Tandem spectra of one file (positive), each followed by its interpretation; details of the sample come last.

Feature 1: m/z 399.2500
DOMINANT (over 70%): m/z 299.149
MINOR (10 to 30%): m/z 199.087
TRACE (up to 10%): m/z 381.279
Ion formula C18H40O7P+; adduct and structure open. A better scan would help confirm this. Some main peaks are unassigned, so the spectrum may be mixed. Eluted at 29.6 min.

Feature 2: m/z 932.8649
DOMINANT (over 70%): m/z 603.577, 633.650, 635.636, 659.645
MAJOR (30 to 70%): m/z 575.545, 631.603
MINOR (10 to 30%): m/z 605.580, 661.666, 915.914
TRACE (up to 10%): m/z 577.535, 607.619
Best ion formula, uncertain: C59H114NO6+. Eluted at 29.6 min.

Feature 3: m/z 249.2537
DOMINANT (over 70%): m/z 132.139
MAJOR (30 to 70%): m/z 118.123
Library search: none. Formula: undetermined. Fragments with one fitting formula: 132.139 C7H18NO+, 118.123 C6H16NO+. Eluted at 29.7 min.

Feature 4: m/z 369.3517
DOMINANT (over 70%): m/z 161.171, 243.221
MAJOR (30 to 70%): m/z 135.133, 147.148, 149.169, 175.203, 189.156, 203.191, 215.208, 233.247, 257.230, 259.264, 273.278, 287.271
Best ion formula, uncertain: C27H45+. A better scan would help confirm this. Some main peaks are unassigned, so the spectrum may be mixed. Eluted at 29.2 min.

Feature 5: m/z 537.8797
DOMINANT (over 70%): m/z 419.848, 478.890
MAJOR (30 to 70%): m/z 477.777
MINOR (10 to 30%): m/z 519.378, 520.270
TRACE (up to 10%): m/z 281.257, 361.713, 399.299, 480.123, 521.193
Likely inorganic or metal-containing ion. A better scan would help confirm this. Eluted at 29.5 min.

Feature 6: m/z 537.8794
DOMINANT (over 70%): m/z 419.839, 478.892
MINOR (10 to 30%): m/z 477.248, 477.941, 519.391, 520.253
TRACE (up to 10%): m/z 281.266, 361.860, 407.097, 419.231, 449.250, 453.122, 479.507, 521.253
Likely inorganic or metal-containing ion. A better scan would help confirm this. Eluted at 29.9 min.

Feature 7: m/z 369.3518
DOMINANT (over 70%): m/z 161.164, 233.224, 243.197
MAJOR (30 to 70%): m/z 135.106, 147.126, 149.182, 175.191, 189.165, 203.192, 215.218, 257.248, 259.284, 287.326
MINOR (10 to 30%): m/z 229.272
Best ion formula, uncertain: C27H45+. A better scan would help confirm this. Some main peaks are unassigned, so the spectrum may be mixed. Eluted at 29.5 min.

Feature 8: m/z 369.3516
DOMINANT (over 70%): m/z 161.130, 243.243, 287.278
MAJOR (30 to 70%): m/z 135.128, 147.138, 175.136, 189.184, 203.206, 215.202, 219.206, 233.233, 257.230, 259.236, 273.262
Ion formula C27H45+; adduct and structure open. A better scan would help confirm this. Some main peaks are unassigned, so the spectrum may be mixed. Eluted at 29.7 min.

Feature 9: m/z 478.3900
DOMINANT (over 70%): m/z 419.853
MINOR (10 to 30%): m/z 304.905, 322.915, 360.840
Best ion formula, uncertain: C29H52NO4+. A better scan would help confirm this. Some main peaks are unassigned, so the spectrum may be mixed. Eluted at 29.1 min.

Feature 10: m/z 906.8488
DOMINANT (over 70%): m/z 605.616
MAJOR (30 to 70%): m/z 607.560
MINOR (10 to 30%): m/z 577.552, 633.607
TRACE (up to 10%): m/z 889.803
Best ion formula, uncertain: C57H112NO6+. A better scan would help confirm this. Eluted at 29.5 min.

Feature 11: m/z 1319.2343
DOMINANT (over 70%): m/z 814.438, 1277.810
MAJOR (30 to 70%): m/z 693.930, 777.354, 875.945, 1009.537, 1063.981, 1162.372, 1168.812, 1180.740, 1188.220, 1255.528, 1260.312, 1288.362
Ion formula C90H160NO4+; adduct and structure open. Another ion of the same compound would help confirm this. Eluted at 29.3 min.

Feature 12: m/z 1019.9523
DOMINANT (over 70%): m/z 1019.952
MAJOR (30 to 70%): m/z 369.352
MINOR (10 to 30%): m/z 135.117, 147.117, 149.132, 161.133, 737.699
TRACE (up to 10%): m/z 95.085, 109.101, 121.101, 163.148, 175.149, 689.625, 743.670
Best ion formula, uncertain: C72H123O2+. Eluted at 29.4 min.
Annotated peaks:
  95.085 C7H11+
  109.101 C8H13+
  121.101 C9H13+
  135.117 C10H15+
  147.117 C11H15+
  149.132 C11H17+
  161.133 C12H17+
  163.148 C12H19+
  175.149 C13H19+
  369.352 C27H45+
  689.625 C48H81O2+
  737.699 C54H89+
  743.670 C52H87O2+
  1019.952 C72H123O2+ precursor
Candidates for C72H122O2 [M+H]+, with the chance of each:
  CC(C)CCCC(C)C1CCC2C3CC=C4CC(CCCCCCCCC=CCCCCCCCC(=O)OC5CCC6(C)C(=CCC7C6CCC6(C)C(C(C)CCCC(C)C)CCC76)C5)CCC4(C)C3CCC12C, p=0.40
  none of these, p=0.60

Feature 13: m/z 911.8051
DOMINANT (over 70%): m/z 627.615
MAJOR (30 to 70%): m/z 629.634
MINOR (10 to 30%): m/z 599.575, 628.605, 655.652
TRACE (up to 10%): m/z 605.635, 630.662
Ion formula C57H108NaO6+; adduct and structure open. A better scan would help confirm this. Eluted at 29.6 min.

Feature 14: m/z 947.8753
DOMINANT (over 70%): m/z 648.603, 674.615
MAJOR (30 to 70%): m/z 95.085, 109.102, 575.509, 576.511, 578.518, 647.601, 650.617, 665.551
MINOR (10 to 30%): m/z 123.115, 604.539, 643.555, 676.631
Best ion formula, uncertain: C59H115N2O6+. Another ion of the same compound would help confirm this. Eluted at 29.5 min.

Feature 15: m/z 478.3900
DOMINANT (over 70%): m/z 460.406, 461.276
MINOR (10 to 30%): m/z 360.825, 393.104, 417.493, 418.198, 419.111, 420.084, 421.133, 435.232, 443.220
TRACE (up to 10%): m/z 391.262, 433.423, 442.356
Best ion formula, uncertain: C29H52NO4+. A better scan would help confirm this. Eluted at 29.7 min.

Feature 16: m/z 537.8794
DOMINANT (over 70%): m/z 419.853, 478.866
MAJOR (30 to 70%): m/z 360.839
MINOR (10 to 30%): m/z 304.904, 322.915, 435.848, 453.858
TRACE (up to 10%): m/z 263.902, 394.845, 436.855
Likely inorganic or metal-containing ion. Eluted at 29.9 min.

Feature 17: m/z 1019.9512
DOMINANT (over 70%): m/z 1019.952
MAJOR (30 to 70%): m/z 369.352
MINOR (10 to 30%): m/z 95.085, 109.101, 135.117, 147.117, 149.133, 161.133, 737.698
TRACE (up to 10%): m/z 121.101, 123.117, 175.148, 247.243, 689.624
Ion C72H123O2+, likely [M+H]+ of C72H122O2; structure open. A better scan would help confirm this. Eluted at 29.3 min.
Annotated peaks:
  95.085 C7H11+
  109.101 C8H13+
  121.101 C9H13+
  123.117 C9H15+
  135.117 C10H15+
  147.117 C11H15+
  149.133 C11H17+
  161.133 C12H17+
  175.148 C13H19+
  247.243 C18H31+
  369.352 C27H45+
  689.624 C48H81O2+
  737.698 C54H89+
  1019.952 C72H123O2+ precursor
Candidates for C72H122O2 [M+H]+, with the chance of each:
  CC(C)CCCC(C)C1CCC2C3CC=C4CC(CCCCCCCCC=CCCCCCCCC(=O)OC5CCC6(C)C(=CCC7C6CCC6(C)C(C(C)CCCC(C)C)CCC76)C5)CCC4(C)C3CCC12C, p=0.25
  none of these, p=0.75

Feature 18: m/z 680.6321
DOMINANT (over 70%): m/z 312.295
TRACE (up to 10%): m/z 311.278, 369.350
Best ion formula, uncertain: C46H82NO2+. A better scan would help confirm this. Eluted at 29.3 min.

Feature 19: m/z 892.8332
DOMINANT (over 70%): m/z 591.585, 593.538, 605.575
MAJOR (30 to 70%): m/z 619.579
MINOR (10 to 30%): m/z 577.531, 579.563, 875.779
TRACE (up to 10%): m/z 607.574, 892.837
Best ion formula, uncertain: C56H110NO6+. Eluted at 29.1 min.

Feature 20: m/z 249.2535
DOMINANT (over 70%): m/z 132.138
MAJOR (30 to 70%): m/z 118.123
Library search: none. Formula: undetermined. Fragments with one fitting formula: 132.138 C7H18NO+, 118.123 C6H16NO+. Eluted at 29.9 min.

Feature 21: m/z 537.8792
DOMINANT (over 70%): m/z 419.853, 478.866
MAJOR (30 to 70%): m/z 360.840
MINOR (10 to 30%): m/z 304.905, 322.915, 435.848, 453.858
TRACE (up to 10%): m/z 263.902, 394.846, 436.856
Likely inorganic or metal-containing ion. Eluted at 29.7 min.

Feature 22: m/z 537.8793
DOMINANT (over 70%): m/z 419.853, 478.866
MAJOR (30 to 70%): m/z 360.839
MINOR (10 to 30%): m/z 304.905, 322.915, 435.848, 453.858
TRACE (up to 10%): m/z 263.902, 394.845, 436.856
Likely inorganic or metal-containing ion. Eluted at 29.1 min.

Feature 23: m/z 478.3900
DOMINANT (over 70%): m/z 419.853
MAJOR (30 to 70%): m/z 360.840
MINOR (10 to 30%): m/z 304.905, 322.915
Best ion formula, uncertain: C29H52NO4+. A better scan would help confirm this. Some main peaks are unassigned, so the spectrum may be mixed. Eluted at 29.7 min.

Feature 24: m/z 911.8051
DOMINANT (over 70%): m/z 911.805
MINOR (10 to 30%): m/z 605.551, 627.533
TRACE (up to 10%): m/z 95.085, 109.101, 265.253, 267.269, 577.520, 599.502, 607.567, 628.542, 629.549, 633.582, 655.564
Ion C57H108NaO6+, likely [M+Na]+ of C57H108O6; structure open. Eluted at 29.6 min.
Annotated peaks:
  95.085 C7H11+
  109.101 C8H13+
  265.253 C18H33O+
  267.269 C18H35O+
  577.520 C37H69O4+
  599.502 C37H68NaO4+
  605.551 C39H73O4+
  607.567 C39H75O4+
  627.533 C39H72NaO4+
  655.564 C41H76NaO4+
  911.805 C57H108NaO6+ precursor

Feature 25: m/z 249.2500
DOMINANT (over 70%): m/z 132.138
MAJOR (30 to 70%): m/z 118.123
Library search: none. Formula: undetermined. Eluted at 29.0 min.

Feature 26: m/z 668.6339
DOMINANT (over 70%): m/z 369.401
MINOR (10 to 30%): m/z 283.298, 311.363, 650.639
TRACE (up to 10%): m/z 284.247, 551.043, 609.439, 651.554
Ion formula C45H82NO2+; adduct and structure open. A better scan would help confirm this. Some main peaks are unassigned, so the spectrum may be mixed. Eluted at 29.4 min.

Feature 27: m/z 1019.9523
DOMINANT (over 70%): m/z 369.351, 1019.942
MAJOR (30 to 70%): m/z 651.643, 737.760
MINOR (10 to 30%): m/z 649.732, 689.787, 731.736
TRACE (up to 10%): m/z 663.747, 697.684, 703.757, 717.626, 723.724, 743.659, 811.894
Ion C72H123O2+, likely [M+H]+ of C72H122O2; structure open. A better scan would help confirm this. Eluted at 29.4 min.
Annotated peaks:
  369.351 C27H45+
  651.643 C46H83O+
  689.787 C49H101+
  697.684 C48H89O2+
  1019.942 C72H123O2+ precursor
Candidates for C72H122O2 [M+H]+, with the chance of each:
  CC(C)CCCC(C)C1CCC2C3CC=C4CC(CCCCCCCCC=CCCCCCCCC(=O)OC5CCC6(C)C(=CCC7C6CCC6(C)C(C(C)CCCC(C)C)CCC76)C5)CCC4(C)C3CCC12C, p=0.25
  none of these, p=0.75

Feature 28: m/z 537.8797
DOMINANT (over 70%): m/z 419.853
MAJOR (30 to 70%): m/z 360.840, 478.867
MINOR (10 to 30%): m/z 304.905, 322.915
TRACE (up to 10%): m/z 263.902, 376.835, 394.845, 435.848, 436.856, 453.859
Likely inorganic or metal-containing ion. Eluted at 29.5 min.

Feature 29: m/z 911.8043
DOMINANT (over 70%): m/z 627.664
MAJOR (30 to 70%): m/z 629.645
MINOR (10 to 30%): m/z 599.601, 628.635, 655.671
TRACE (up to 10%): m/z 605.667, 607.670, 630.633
Ion formula C57H108NaO6+; adduct and structure open. A better scan would help confirm this. Eluted at 29.4 min.

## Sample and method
Instrument: LTQ Velos ETD
Sample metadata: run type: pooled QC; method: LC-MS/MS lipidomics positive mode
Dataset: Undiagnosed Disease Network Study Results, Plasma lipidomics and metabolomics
